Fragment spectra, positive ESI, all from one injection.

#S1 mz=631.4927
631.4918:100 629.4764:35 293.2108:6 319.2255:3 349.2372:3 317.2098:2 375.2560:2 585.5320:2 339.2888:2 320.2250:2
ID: Ion formula C37H68NaO6+; adduct and structure open. Retention time: 10.8 min.

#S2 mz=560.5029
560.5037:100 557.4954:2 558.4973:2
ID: Ion formula C34H67NNaO3+; adduct and structure open. Another ion of the same compound would help confirm this. Retention time: 11.3 min.

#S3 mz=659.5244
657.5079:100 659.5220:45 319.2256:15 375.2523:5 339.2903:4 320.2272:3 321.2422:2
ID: Ion formula C39H72NaO6+; adduct and structure open. Retention time: 11.0 min.

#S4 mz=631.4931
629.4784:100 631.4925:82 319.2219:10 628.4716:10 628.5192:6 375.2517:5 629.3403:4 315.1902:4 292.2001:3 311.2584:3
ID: Ion formula C37H68NaO6+; adduct and structure open. Retention time: 10.6 min.

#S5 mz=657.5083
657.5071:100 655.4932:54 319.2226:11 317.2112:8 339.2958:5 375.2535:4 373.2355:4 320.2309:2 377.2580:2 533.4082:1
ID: Ion formula C39H70NaO6+; adduct and structure open. Retention time: 10.9 min.

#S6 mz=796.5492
184.0731:100 387.2898:62[C25H39O3+] 310.3099:18[C20H40NO+] 246.0867:16 735.4550:13 611.4658:12 185.0763:12 146.9800:12[C3HNO6+•] 613.4788:10 388.2950:9
ID: Tentatively the lipid PS O-38:5 (C44H78NO9P, [M+H]+). Retention time: 10.7 min.

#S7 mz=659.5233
659.5239:100[precursor] 321.2409:10[C18H34NaO3+] 377.2678:4 339.2866:4[C19H40NaO3+] 319.2229:3 657.5121:2 657.5793:2 657.7766:2 657.4392:2 588.4795:2
ID: Likely formula C39H72O6 ([M+Na]+, ion C39H72NaO6+). This scan alone may not settle the call. Retention time: 11.5 min.
Chance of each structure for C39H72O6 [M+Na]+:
  CCCCCCC(O)CC=CCCCCCCCC(=O)OCCCOC(=O)CCCCCCCC=CCC(O)CCCCCC (0.09)
  CCCCCCC(O)CC=CCCCCCCCC(=O)OCC(C)OC(=O)CCCCCCCC=CCC(O)CCCCCC (0.05)
  something else (0.86)

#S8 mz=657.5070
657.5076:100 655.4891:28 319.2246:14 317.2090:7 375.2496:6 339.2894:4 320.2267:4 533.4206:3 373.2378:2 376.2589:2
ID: Ion formula C39H70NaO6+; adduct and structure open. Retention time: 10.9 min.

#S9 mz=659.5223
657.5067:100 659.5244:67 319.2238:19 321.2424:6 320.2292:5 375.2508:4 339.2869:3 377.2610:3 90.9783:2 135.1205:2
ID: Ion formula C39H72NaO6+; adduct and structure open. Retention time: 11.2 min.

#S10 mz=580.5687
278.2852:100[C19H36N+] 279.2871:21 296.2976:17 562.5600:9 266.2840:9[C18H36N+] 578.5355:3 297.3044:3 280.2932:3 264.2681:2
ID: Tentatively the lipid Cer 37:1;O2 (C37H73NO3, [M+H]+). Retention time: 12.3 min.

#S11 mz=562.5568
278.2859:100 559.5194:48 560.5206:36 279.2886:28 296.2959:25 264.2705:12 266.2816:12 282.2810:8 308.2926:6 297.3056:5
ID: Likely formula C37H73NO3 ([M+H-H2O]+, ion C37H72NO2+). Retention time: 12.4 min.

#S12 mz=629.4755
629.4753:100[precursor] 319.2287:10[C20H31O3+] 291.1939:8[C16H28NaO3+] 375.2542:4[C23H35O4+] 347.2283:3 311.2536:2 339.2881:2[C19H40NaO3+] 292.2002:2 627.4709:2 320.2296:1
ID: Best ion formula, uncertain: C37H66NaO6+. Retention time: 10.7 min.

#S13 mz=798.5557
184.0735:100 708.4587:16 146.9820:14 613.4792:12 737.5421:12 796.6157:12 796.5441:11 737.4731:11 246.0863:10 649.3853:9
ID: Probably PC 36:5;O, C44H78NO9P, as [M+H]+. What was isolated is the M+2 isotope of that ion. Retention time: 10.3 min.

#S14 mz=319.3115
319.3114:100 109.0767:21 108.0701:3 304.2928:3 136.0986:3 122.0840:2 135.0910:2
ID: Low-mass fragments fit 109.0767 C6H9N2+. Tentative formulas, best first: C21H39N2+, score 0.16. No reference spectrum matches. Retention time: 10.5 min.

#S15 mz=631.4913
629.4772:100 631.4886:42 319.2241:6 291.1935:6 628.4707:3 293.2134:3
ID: Ion formula C37H68NaO6+; adduct and structure open. Retention time: 10.6 min.

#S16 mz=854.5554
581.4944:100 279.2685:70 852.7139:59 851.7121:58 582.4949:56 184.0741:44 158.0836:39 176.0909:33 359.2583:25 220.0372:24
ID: Formula: undetermined. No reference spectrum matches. Retention time: 10.5 min.

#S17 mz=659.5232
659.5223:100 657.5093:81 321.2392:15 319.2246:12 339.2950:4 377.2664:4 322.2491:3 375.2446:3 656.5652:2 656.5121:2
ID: Ion formula C39H72NaO6+; adduct and structure open. Retention time: 11.2 min.

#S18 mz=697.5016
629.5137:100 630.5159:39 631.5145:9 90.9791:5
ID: Likely inorganic or metal-containing ion. Retention time: 12.2 min.

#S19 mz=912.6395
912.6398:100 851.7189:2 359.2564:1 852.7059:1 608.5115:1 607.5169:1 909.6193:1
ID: Best ion formula, uncertain: C48H91NNaO13+. Retention time: 10.7 min.

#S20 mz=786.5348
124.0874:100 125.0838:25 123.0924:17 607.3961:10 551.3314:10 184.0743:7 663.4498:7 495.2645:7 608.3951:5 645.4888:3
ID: Low-mass fragments fit 124.0874 C6H10N3+, 123.0924 C7H11N2+. Formula: undetermined. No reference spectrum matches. Retention time: 11.7 min.

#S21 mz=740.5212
402.2395:100 597.4886:31 304.2610:24[C18H35NNaO+] 403.2413:22 459.2499:21 339.2905:17[C21H39O3+] 740.5209:16 596.4795:12 184.0725:10 598.4957:9
ID: Best ion formula, uncertain: C39H76NNaO8P+. Retention time: 10.6 min.
Chance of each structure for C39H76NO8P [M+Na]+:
  CCCCCCCCC=CCCCCCCCC(=O)OCC(O)COP(=O)(O)OCCNC(=O)CCCCCCCCCCCCCCC (0.26)
  CCCCCCCCCCCCCCC=COCC(COP(=O)(O)OCCNC(=O)CCCCCCCCCCCCCCC)OC(C)=O (0.06)
  CCCCCCCCCCCCCCCC=CC(=O)OC(CO)COP(=O)(O)OC(CN)C(=O)CCCCCCCCCCCCCCC (0.05)
  CCCCCCCCCCCCC=COCC(COP(=O)(O)OCCNC(=O)CCCCCCCCCCCCCCC)OC(=O)CCC (0.04)
  something else (0.59)

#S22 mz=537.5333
282.2792:100[C18H36NO+] 299.3063:23[C18H39N2O+] 283.2827:22 281.2964:9[C18H37N2+] 537.5352:6[precursor] 300.3070:4 284.2861:3 310.3078:2
ID: [M+H]+ of C34H68N2O2; a weak lead is N-[2-(hexadecanoylamino)ethyl]hexadecanamide, CCCCCCCCCCCCCCCC(=O)NCCNC(=O)CCCCCCCCCCCCCCC or something close to it. Likely class: Fatty Acyls. Retention time: 11.9 min.
Chance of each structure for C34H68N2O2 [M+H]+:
  N-[2-(hexadecanoylamino)ethyl]hexadecanamide, CCCCCCCCCCCCCCCC(=O)NCCNC(=O)CCCCCCCCCCCCCCC (0.68)
  something else (0.32)

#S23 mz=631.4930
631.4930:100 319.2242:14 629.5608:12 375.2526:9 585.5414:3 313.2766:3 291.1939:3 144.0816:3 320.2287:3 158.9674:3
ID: Best ion formula, uncertain: C37H68NaO6+. This scan alone may not settle the call. Retention time: 11.1 min.

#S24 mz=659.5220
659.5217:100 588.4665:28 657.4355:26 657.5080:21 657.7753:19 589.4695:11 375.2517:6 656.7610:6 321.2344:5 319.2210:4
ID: Best ion formula, uncertain: C39H72NaO6+. This scan alone may not settle the call. Retention time: 11.4 min.

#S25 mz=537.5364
282.2799:100[C18H36NO+] 283.2828:23 299.3066:21[C18H39N2O+] 281.2957:16[C18H37N2+] 300.3072:4 537.5356:4[precursor]
ID: [M+H]+ of C34H68N2O2; a weak lead is N-[2-(hexadecanoylamino)ethyl]hexadecanamide, CCCCCCCCCCCCCCCC(=O)NCCNC(=O)CCCCCCCCCCCCCCC or something close to it. Likely class: Fatty Acyls. Retention time: 12.0 min.
Chance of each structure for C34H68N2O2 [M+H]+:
  N-[2-(hexadecanoylamino)ethyl]hexadecanamide, CCCCCCCCCCCCCCCC(=O)NCCNC(=O)CCCCCCCCCCCCCCC (0.68)
  something else (0.32)

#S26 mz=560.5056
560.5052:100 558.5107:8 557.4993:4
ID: Likely inorganic or metal-containing ion. This scan alone may not settle the call. Retention time: 11.2 min.

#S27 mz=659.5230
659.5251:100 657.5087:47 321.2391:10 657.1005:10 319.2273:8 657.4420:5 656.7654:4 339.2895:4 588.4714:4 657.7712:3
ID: Ion formula C39H72NaO6+; adduct and structure open. This scan alone may not settle the call. Retention time: 11.3 min.

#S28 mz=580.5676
278.2849:100[C19H36N+] 279.2877:21 296.2949:16[C19H38NO+] 266.2854:11[C18H36N+] 562.5568:6[C37H72NO2+ (H2O lost)] 264.2689:3 297.3004:3 544.5454:2 284.2957:2 578.5317:2
ID: Tentatively the lipid Cer 37:1;O2 (C37H73NO3, [M+H]+). Retention time: 12.3 min.

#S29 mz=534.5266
250.2531:100[C17H32N+] 251.2583:19 264.2687:14[C18H34N+] 238.2542:11[C16H32N+] 268.2630:10[C17H34NO+] 282.2791:6[C18H36NO+] 252.2612:4
ID: Best ion formula, uncertain: C35H68NO2+. Another ion of the same compound would help confirm this. Retention time: 11.7 min.

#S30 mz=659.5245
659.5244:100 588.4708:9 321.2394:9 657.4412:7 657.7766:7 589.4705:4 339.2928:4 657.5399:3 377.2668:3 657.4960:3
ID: Best ion formula, uncertain: C39H72NaO6+. This scan alone may not settle the call. Retention time: 11.5 min.

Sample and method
Source given for the study: food metagenome
Acquired on: maXis
Study design: Food and beverage samples (tea, coffee, tomato, meat, milk and yogurt) were profiled by untargeted LC-MS/MS as part of a FoodOmics class project. The design is mainly a survey of food types, with some time-course tomato samples.
Extract: ethanol
Material: beef
Method: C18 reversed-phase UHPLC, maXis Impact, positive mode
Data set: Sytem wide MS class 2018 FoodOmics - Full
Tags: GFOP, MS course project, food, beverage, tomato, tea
